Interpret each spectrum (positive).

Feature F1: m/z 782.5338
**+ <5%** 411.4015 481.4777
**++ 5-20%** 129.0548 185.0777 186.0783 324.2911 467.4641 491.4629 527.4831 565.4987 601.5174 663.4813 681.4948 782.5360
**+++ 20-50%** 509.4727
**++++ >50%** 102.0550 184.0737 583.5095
Best ion formula, uncertain: C43H77NO9P+. tR 1020 s.
Peak assignments: 102.0550: C4H8NO2+; 129.0548: C6H9O3+; 184.0737: C5H15NO4P+; 324.2911: C20H38NO2+; 481.4777: C35H61+; 491.4629: C36H59+; 509.4727: C36H61O+; 527.4831: C36H63O2+; 565.4987: C39H65O2+; 583.5095: C39H67O3+; 782.5360: C43H77NO9P+ precursor

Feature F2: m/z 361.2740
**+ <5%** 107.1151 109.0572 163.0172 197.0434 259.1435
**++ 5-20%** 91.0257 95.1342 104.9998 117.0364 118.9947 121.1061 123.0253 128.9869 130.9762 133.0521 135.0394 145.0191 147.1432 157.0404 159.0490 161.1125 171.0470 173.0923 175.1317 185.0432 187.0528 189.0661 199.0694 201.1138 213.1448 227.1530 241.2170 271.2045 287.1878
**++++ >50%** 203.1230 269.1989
Best ion formula, uncertain: C23H37O3+. Some main peaks are unassigned, so the spectrum may be mixed. tR 1022 s.

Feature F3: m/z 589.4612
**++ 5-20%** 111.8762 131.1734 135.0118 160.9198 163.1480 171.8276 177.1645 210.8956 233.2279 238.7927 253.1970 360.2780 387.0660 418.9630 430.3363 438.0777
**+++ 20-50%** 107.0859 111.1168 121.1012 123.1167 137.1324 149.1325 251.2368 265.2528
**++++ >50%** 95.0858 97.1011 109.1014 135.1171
Small ions: 163.1480 C12H19+, 149.1325 C11H17+, 137.1324 C10H17+, 135.1171 C10H15+, 123.1167 C9H15+, 121.1012 C9H13+, 111.1168 C8H15+, 109.1014 C8H13+, 107.0859 C8H11+, 97.1011 C7H13+, 95.0858 C7H11+. Ranked ion formulas (unconfirmed): C40H61O3+ (score 0.37, explains 81%). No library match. tR 1026 s.

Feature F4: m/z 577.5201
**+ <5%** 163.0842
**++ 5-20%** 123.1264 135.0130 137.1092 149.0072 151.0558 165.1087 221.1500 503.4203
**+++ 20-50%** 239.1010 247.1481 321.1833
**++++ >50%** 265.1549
Composition C37H69O4+; not identified further. A better scan would help confirm this. Some main peaks are unassigned, so the spectrum may be mixed. tR 1032 s.

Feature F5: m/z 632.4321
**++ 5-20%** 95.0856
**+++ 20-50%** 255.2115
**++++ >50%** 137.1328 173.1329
Ranked ion formulas (unconfirmed): C40H58NO5+ (score 0.81, explains 100%). Assuming C40H58NO5+: assigned ions: 255.2115 C19H27+, 173.1329 C13H17+, 137.1328 C10H17+, 95.0856 C7H11+. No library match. tR 1036 s.

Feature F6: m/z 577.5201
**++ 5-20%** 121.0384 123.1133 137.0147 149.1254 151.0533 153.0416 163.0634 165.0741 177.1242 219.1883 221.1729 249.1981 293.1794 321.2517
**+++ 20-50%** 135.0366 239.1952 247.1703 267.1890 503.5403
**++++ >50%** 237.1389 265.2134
Composition C37H69O4+; not identified further. A better scan would help confirm this. Some main peaks are unassigned, so the spectrum may be mixed. tR 1041 s.

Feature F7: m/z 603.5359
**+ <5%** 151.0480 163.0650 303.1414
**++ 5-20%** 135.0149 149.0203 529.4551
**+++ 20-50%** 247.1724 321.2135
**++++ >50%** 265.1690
Composition C39H71O4+; not identified further. A better scan would help confirm this. Some main peaks are unassigned, so the spectrum may be mixed. tR 1042 s.

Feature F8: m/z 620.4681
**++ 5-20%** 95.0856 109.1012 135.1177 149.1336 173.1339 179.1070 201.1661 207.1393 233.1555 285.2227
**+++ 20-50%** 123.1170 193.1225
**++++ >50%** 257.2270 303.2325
C40H62NO4+; most likely C40H58O4 as [M+NH4]+. No structure assigned. Class: Prenol lipids. tR 1049 s.
Peak assignments: 95.0856: C7H11+; 109.1012: C8H13+; 123.1170: C9H15+; 135.1177: C10H15+; 149.1336: C11H17+; 179.1070: C11H15O2+; 193.1225: C12H17O2+; 207.1393: C13H19O2+; 257.2270: C19H29+; 285.2227: C20H29O+; 303.2325: C20H31O2+

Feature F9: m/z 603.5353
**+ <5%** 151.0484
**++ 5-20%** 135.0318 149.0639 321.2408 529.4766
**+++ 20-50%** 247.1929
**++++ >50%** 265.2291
Best ion formula, uncertain: C39H71O4+. A better scan would help confirm this. Some main peaks are unassigned, so the spectrum may be mixed. tR 1051 s.

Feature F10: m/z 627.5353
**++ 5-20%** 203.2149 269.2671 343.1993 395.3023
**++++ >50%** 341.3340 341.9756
Composition C41H71O4+; not identified further. A better scan would help confirm this. Some main peaks are unassigned, so the spectrum may be mixed. tR 1052 s.

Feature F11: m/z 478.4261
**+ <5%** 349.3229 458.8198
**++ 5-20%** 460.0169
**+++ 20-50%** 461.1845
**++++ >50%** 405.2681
Best ion formula, uncertain: C30H56NO3+. A better scan would help confirm this. Some main peaks are unassigned, so the spectrum may be mixed. tR 1067 s.

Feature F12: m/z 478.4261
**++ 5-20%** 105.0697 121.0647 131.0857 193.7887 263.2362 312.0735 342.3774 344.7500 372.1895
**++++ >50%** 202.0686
Best ion formula, uncertain: C30H56NO3+. A better scan would help confirm this. tR 1078 s.

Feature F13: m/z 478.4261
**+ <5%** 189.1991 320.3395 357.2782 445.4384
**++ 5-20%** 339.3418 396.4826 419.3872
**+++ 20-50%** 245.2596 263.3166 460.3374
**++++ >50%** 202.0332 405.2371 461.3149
Best ion formula, uncertain: C30H56NO3+. Some main peaks are unassigned, so the spectrum may be mixed. tR 1078 s.

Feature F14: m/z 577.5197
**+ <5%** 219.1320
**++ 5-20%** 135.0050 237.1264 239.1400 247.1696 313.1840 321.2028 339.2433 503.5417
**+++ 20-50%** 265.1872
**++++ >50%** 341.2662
Composition C37H69O4+; not identified further. A better scan would help confirm this. tR 1079 s.

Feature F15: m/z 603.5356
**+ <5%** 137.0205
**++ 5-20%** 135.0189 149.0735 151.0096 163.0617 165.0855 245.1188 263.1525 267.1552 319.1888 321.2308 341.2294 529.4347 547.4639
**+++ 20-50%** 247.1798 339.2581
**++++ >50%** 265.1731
Composition C39H71O4+; not identified further. A better scan would help confirm this. Some main peaks are unassigned, so the spectrum may be mixed. tR 1081 s.

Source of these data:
Source: Homo sapiens
MS platform: LTQ Orbitrap Velos
Material: cells
Strain: HEK293T-ACE2
Treatment: SARS-CoV-2 infection (USA-WA1/2020)
Project: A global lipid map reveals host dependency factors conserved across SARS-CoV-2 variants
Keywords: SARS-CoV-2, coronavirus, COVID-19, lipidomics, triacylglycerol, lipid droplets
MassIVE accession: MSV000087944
